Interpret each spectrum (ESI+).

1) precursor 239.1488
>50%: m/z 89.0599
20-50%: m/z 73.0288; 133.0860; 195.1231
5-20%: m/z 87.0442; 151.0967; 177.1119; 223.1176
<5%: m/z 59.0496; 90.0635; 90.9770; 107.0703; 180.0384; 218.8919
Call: Likely pentaethylene glycol, OCCOCCOCCOCCOCCO (C10H22O6, [M+H]+). RT = 6.5 min.
Annotated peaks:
223.1176: C9H19O6+
195.1231: C8H19O5+
177.1119: C8H17O4+
151.0967: C6H15O4+
133.0860: C6H13O3+
89.0599: C4H9O2+
87.0442: C4H7O2+
73.0288: C3H5O2+
Candidates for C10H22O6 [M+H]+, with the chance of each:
pentaethylene glycol, OCCOCCOCCOCCOCCO (88%)
not listed (12%)

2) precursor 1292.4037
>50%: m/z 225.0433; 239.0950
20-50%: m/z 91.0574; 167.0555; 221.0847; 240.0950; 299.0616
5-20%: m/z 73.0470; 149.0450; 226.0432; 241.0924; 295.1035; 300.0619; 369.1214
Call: Likely siloxane background ion. RT = 6.5 min

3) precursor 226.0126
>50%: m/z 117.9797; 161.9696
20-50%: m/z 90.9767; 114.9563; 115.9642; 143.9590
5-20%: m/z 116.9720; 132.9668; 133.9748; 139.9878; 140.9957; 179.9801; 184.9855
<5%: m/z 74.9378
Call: Likely inorganic or metal-containing ion. RT = 6.6 min

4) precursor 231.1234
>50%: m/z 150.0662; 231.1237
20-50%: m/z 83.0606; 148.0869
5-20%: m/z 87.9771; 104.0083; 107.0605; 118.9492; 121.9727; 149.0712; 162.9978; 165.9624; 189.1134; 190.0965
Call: Tentative composition C12H15N4O+. This spectrum alone may not be enough to confirm it. RT = 6.6 min.
Annotated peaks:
231.1237: precursor
190.0965: C10H12N3O+
189.1134: C10H13N4+
150.0662: C7H8N3O+
149.0712: C8H9N2O+
148.0869: C8H10N3+
107.0605: C6H7N2+
83.0606: C4H7N2+

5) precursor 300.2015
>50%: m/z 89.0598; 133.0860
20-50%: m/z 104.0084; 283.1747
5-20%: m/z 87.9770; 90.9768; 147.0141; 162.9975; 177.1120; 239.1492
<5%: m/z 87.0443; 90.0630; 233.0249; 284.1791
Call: Likely Hexaethylene glycol, OCCOCCOCCOCCOCCOCCO (C12H26O7, [M+NH4]+). Likely class: Organooxygen compounds. RT = 6.7 min.
Annotated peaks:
283.1747: C12H27O7+
239.1492: C10H23O6+
133.0860: C6H13O3+
89.0598: C4H9O2+
Candidates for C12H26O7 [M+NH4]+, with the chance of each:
Hexaethylene glycol, OCCOCCOCCOCCOCCOCCO (71%)
not listed (29%)

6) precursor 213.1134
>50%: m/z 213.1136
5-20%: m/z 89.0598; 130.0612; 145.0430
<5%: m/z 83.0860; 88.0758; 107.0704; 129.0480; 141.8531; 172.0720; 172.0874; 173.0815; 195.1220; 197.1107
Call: Tentative composition C12H13N4+. This ion alone may not settle the call. RT = 6.7 min

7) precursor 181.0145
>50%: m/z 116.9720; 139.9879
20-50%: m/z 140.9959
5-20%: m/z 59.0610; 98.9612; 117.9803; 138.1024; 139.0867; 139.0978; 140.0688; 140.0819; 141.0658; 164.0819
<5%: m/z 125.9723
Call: Probably not a sample metabolite as such: nickel adduct ion, NiC6H9N3+. RT = 6.7 min

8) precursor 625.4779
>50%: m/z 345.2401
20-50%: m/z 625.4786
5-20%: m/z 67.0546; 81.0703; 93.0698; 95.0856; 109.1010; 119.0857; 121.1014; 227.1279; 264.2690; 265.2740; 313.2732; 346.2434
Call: Small ions: 121.1014 C9H13+, 119.0857 C9H11+, 109.1010 C8H13+, 95.0856 C7H11+, 93.0698 C7H9+, 81.0703 C6H9+, 67.0546 C5H7+. Tentative formulas, best first: C35H65N2O7+, score 0.20. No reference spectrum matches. RT = 6.7 min

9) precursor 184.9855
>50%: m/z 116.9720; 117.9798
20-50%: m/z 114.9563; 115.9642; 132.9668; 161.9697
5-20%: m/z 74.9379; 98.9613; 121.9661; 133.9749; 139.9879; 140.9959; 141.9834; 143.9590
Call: Likely inorganic or metal-containing ion. RT = 6.7 min

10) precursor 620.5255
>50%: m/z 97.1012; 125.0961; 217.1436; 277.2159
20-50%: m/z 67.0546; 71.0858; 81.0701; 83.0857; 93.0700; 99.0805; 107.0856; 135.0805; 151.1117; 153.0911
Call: Tentative composition C38H70NO5+. RT = 6.7 min.
Annotated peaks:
277.2159: C18H29O2+
217.1436: C11H21O4+
153.0911: C9H13O2+
151.1117: C10H15O+
135.0805: C9H11O+
125.0961: C8H13O+
107.0856: C8H11+
99.0805: C6H11O+
97.1012: C7H13+
93.0700: C7H9+
83.0857: C6H11+
81.0701: C6H9+
71.0858: C5H11+
67.0546: C5H7+

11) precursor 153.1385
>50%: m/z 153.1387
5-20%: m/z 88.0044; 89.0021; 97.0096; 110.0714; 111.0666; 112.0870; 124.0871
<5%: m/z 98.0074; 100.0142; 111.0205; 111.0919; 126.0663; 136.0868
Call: Tentative composition C9H17N2+. This scan alone may not settle the call. RT = 6.8 min

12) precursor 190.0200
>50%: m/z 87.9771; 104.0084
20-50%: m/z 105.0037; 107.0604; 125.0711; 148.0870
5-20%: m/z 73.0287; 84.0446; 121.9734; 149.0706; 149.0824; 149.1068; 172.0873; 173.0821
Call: No confident formula. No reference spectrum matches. RT = 6.8 min

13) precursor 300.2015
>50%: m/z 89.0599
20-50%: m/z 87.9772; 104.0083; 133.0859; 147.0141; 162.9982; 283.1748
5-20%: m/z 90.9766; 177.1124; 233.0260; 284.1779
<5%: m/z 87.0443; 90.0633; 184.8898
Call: Likely Hexaethylene glycol, OCCOCCOCCOCCOCCOCCO (C12H26O7, [M+NH4]+). Likely class: Organooxygen compounds. RT = 6.9 min.
Annotated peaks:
283.1748: C12H27O7+
133.0859: C6H13O3+
89.0599: C4H9O2+
Candidates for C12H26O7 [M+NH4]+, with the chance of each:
Hexaethylene glycol, OCCOCCOCCOCCOCCOCCO (70%)
not listed (30%)

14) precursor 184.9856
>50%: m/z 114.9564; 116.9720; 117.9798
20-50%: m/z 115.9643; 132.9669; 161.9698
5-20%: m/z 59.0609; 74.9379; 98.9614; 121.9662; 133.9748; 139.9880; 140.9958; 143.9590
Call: Likely inorganic or metal-containing ion. RT = 6.9 min

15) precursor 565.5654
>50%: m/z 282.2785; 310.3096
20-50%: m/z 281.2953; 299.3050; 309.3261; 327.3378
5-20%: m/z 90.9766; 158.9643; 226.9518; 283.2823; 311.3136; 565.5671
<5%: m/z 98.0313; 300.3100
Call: [M+H]+ of C36H72N2O2; probably N-[2-(hexadecanoylamino)ethyl]octadecanamide, CCCCCCCCCCCCCCCCCC(=O)NCCNC(=O)CCCCCCCCCCCCCCC or a near isomer. Likely class: Fatty Acyls. RT = 6.9 min.
Annotated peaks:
565.5671: precursor
327.3378: C20H43N2O+
310.3096: C20H40NO+
309.3261: C20H41N2+
299.3050: C18H39N2O+
282.2785: C18H36NO+
281.2953: C18H37N2+
Candidates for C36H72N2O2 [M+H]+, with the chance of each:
N-[2-(hexadecanoylamino)ethyl]octadecanamide, CCCCCCCCCCCCCCCCCC(=O)NCCNC(=O)CCCCCCCCCCCCCCC (73%)
not listed (27%)

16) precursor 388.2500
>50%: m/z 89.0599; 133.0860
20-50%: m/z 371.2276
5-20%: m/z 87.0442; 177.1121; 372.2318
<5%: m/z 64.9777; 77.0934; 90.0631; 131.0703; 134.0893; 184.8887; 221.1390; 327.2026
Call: Small ions: 89.0599 C4H9O2+, 87.0442 C4H7O2+. Tentative formulas, best first: C20H38NO4S+, score 0.42. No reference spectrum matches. RT = 6.9 min

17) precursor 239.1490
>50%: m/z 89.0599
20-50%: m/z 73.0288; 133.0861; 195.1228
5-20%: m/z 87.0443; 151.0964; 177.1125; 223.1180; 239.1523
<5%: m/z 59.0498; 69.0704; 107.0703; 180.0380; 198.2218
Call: Likely pentaethylene glycol, OCCOCCOCCOCCOCCO (C10H22O6, [M+H]+). Likely class: Organooxygen compounds. RT = 6.9 min.
Annotated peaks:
223.1180: C9H19O6+
195.1228: C8H19O5+
177.1125: C8H17O4+
151.0964: C6H15O4+
133.0861: C6H13O3+
89.0599: C4H9O2+
87.0443: C4H7O2+
73.0288: C3H5O2+
Candidates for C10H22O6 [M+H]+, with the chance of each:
pentaethylene glycol, OCCOCCOCCOCCOCCO (88%)
not listed (12%)

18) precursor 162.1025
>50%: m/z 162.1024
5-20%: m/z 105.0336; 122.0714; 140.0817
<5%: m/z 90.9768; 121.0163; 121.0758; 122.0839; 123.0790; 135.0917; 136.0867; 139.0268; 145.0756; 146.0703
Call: Ion C9H12N3+, likely [M+H]+ of C9H11N3; structure open. RT = 7.0 min.
Annotated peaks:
162.1024: precursor
146.0703: C8H8N3+
145.0756: C9H9N2+
136.0867: C7H10N3+
135.0917: C8H11N2+
123.0790: C6H9N3+•
122.0839: C7H10N2+•
122.0714: C6H8N3+
121.0758: C7H9N2+

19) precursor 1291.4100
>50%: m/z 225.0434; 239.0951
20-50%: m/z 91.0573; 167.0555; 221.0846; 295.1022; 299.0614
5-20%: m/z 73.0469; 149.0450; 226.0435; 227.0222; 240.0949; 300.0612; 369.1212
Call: Likely siloxane background ion. RT = 7.0 min

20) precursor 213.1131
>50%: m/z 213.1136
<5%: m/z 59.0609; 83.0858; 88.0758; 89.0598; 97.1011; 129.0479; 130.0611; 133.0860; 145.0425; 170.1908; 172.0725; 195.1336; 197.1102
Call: Tentative composition C12H13N4+. This ion alone may not settle the call. RT = 7.1 min

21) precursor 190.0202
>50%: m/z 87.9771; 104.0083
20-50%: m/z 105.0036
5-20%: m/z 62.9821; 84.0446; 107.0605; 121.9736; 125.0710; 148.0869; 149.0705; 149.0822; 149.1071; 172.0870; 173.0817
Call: No confident formula. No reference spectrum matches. RT = 7.1 min

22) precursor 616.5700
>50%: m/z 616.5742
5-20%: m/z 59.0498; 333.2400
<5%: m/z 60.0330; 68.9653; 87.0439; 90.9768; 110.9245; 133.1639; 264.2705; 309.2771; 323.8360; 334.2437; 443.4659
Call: Small ions: 87.0439 C4H7O2+, 59.0498 C3H7O+. No confident formula. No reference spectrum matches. RT = 7.2 min

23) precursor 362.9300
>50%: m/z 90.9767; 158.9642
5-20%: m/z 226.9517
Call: Probably not a sample metabolite as such: salt cluster ion, C2H9O10SNa6+. RT = 7.2 min

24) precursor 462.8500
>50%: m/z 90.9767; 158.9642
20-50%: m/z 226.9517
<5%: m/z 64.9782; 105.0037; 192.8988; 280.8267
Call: Probably not a sample metabolite as such: salt cluster ion, C4H8O10Cl2Na6K+. RT = 7.2 min

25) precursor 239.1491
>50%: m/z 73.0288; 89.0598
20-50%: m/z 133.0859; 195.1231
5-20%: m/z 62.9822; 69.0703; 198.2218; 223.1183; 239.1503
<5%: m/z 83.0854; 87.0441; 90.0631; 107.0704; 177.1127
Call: Likely pentaethylene glycol, OCCOCCOCCOCCOCCO (C10H22O6, [M+H]+). Likely class: Organooxygen compounds. RT = 7.2 min.
Annotated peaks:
239.1503: precursor
223.1183: C9H19O6+
195.1231: C8H19O5+
133.0859: C6H13O3+
89.0598: C4H9O2+
87.0441: C4H7O2+
73.0288: C3H5O2+
69.0703: C5H9+
Candidates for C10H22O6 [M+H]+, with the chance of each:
pentaethylene glycol, OCCOCCOCCOCCOCCO (87%)
not listed (13%)

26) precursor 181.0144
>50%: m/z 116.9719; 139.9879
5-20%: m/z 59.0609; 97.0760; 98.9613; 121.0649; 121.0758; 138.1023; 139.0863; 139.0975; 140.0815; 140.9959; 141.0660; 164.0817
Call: Probably not a sample metabolite as such: nickel adduct ion, NiC6H9N3+. RT = 7.2 min

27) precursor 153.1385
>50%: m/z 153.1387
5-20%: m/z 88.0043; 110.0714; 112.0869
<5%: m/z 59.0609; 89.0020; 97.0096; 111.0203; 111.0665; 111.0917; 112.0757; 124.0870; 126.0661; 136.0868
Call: Tentative composition C9H17N2+. RT = 7.3 min

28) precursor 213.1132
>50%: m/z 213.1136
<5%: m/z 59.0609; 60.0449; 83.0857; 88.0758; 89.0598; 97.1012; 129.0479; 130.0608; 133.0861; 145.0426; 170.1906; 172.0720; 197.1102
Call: Tentative composition C12H13N4+. This ion alone may not settle the call. RT = 7.3 min

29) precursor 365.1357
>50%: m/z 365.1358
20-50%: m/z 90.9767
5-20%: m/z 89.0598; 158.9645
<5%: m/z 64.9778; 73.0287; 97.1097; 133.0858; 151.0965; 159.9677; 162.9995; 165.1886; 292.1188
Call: Composition C20H22NaO5+; not identified further. This ion alone may not settle the call. RT = 7.3 min

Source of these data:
Sample origin: Homo sapiens
MS platform: Q Exactive
Run details: method: C18 reverse phase, positive ESI, Q Exactive; material: feces; time: day 8; extract: ethanol-water (9:1)
